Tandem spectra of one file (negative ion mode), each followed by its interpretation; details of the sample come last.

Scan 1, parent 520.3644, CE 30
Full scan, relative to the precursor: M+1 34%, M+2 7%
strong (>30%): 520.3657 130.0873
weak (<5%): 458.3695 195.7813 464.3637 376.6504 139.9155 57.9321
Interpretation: Tentative composition C30H50NO6-. This scan alone may not settle the call. Eluted at 747 s.
Possible structures for C30H51NO6 [M-H]- (probability): Leucocholic acid, CC(C)CC(NC(=O)CCC(C)C1CCC2C3C(O)CC4CC(O)CCC4(C)C3CC(O)C12C)C(=O)O: 0.06; CC(CCC(=O)NCCCCCC(=O)O)C1CCC2C3C(O)CC4CC(O)CCC4(C)C3CC(O)C12C: 0.05; CCC(C)C(NC(=O)CCC(C)C1CCC2C3CC(O)C4CC(O)CCC4(C)C3CC(O)C12C)C(=O)O: 0.04; Ile-CA, CCC(C)C(NC(=O)CCC(C)C1CCC2C3C(O)CC4CC(O)CCC4(C)C3CC(O)C12C)C(=O)O: 0.04; something else: 0.81
Fragment ions: 520.3657: C30H50NO6- precursor; 130.0873: C6H12NO2-

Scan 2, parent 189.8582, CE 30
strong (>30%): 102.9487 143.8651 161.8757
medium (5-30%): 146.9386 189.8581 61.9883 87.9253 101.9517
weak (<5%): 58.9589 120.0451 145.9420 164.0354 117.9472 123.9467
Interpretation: Reads as inorganic or metal-containing ion. Eluted at 744 s.

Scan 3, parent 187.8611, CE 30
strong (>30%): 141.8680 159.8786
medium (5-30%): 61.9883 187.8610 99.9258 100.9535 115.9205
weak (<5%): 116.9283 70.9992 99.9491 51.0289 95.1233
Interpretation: Reads as inorganic or metal-containing ion. Eluted at 742 s.

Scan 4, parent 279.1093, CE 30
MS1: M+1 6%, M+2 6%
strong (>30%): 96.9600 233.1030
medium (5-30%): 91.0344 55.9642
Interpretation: Composition C11H19O8-; not identified further. This scan alone may not settle the call. Some main peaks are unassigned, so the spectrum may be mixed. Eluted at 748 s.

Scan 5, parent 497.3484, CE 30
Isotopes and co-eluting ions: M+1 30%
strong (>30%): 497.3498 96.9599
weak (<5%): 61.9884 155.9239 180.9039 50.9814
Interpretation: Tentative composition C28H49O7-. This scan alone may not settle the call. Eluted at 745 s.

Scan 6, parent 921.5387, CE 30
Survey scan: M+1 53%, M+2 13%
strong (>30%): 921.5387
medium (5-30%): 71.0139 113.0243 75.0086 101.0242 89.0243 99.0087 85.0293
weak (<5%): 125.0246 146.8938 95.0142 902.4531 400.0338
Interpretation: No confident formula. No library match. Eluted at 744 s.

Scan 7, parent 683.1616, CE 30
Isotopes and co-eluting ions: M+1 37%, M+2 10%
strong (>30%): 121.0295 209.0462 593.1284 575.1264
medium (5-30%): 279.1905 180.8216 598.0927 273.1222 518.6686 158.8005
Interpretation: Tentative composition C33H31O16-. Eluted at 746 s.
Possible structures for C32H30O14 [M+HCOO]- (probability): O=C(OCCO)c1ccc(C(=O)OCCOC(=O)c2ccc(C(=O)OCCOC(=O)c3ccc(C(=O)OCCO)cc3)cc2)cc1: 0.29; something else: 0.71
Fragment ions: 593.1284: C30H25O13- loss of C3H6O3; 209.0462: C10H9O5-; 121.0295: C7H5O2-

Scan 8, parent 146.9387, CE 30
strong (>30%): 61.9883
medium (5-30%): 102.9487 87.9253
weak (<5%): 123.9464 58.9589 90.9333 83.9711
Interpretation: Reads as inorganic or metal-containing ion. This scan alone may not settle the call. The spectrum may be mixed. Eluted at 742 s.

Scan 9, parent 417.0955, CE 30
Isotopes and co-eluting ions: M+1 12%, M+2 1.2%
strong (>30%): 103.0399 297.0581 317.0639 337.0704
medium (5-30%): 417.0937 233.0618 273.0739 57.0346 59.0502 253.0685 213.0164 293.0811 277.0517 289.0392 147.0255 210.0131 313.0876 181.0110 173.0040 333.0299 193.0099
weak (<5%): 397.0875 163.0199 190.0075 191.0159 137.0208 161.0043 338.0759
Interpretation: No confident formula. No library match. Eluted at 748 s.

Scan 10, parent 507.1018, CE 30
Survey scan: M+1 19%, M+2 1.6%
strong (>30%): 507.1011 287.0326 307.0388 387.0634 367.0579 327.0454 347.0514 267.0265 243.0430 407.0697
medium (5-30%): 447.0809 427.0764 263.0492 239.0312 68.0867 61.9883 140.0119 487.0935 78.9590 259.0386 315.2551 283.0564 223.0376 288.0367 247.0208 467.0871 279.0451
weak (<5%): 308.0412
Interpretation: Mass differences fit HF to 487.0935, C2H4O2 to 447.0809. No confident formula. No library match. Eluted at 755 s.

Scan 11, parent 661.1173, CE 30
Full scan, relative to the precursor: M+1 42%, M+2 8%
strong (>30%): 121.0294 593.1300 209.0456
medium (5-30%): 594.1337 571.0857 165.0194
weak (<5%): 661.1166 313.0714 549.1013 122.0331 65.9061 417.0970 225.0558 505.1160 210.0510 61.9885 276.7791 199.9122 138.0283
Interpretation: Tentative composition C31H26NaO15-. Another ion of the same compound would help confirm this. Eluted at 744 s.
Fragment ions: 661.1166: C31H26NaO15- precursor; 209.0456: C10H9O5-; 165.0194: C8H5O4-; 121.0294: C7H5O2-

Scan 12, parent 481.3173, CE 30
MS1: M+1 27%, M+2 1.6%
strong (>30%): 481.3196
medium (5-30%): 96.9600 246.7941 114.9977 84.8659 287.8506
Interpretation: Composition C27H45O7-; not identified further. This scan alone may not settle the call. Eluted at 749 s.

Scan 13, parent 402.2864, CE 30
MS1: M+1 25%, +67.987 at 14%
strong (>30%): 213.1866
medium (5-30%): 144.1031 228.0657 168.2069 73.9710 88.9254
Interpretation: Likely formula C20H39NO4 ([M+HCOO]-, ion C21H40NO6-). Eluted at 748 s.
Fragment ions: 213.1866: C13H25O2-; 144.1031: C7H14NO2-

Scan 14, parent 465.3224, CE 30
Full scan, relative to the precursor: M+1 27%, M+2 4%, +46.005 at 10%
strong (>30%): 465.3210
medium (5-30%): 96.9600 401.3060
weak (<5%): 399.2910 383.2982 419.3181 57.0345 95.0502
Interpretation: Tentative composition C27H45O6-. Eluted at 754 s.

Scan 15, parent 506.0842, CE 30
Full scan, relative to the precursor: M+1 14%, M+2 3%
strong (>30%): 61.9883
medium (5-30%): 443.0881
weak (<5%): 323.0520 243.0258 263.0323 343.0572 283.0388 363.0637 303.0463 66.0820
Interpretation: Formula candidates: C14H25N3O13PS- (score 0.11, explains 96%). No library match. Eluted at 746 s.

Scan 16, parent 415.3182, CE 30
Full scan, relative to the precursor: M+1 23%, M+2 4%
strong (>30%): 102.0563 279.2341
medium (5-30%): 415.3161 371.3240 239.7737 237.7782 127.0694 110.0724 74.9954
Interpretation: Tentative composition C22H43N2O5-. Another ion of the same compound would help confirm this. Eluted at 756 s.
Fragment ions: 415.3161: C22H43N2O5- precursor; 279.2341: C18H31O2-; 102.0563: C4H8NO2-

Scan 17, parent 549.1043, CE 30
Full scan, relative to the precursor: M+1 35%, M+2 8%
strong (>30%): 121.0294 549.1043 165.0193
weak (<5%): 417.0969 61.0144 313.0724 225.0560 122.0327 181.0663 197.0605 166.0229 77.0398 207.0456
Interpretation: [M-H]- of C28H22O12; a weak lead is O=C(O)c1ccc(C(=O)OCCOC(=O)c2ccc(C(=O)OCCOC(=O)c3ccc(C(=O)O)cc3)cc2)cc1 or something close to it. Eluted at 740 s.
Possible structures for C28H22O12 [M-H]- (probability): O=C(O)c1ccc(C(=O)OCCOC(=O)c2ccc(C(=O)OCCOC(=O)c3ccc(C(=O)O)cc3)cc2)cc1: 0.38; something else: 0.62
Fragment ions: 549.1043: C28H21O12- precursor; 165.0193: C8H5O4-; 121.0294: C7H5O2-

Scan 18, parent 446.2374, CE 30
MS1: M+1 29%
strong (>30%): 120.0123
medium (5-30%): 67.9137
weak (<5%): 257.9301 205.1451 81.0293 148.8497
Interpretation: Likely formula C25H37NO4S ([M-H]-, ion C25H36NO4S-). This scan alone may not settle the call. Eluted at 756 s.
Fragment ions: 120.0123: C3H6NO2S-

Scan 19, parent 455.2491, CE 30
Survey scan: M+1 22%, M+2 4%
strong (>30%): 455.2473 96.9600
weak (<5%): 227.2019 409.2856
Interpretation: Likely SLCA - Sulfolithocholic acid, CC(CCC(=O)O)C1CCC2C3CCC4CC(OS(=O)(=O)O)CCC4(C)C3CCC12C or a close isomer (C24H40O6S, [M-H]-). Eluted at 755 s.
Possible structures for C24H40O6S [M-H]- (probability): SLCA - Sulfolithocholic acid, CC(CCC(=O)O)C1CCC2C3CCC4CC(OS(=O)(=O)O)CCC4(C)C3CCC12C: 0.47; something else: 0.53
Fragment ions: 455.2473: C24H39O6S- precursor; 227.2019: C14H27O2-; 96.9600: HO4S-

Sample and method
Instrument: Thermo Scientific Q Exactive Plus
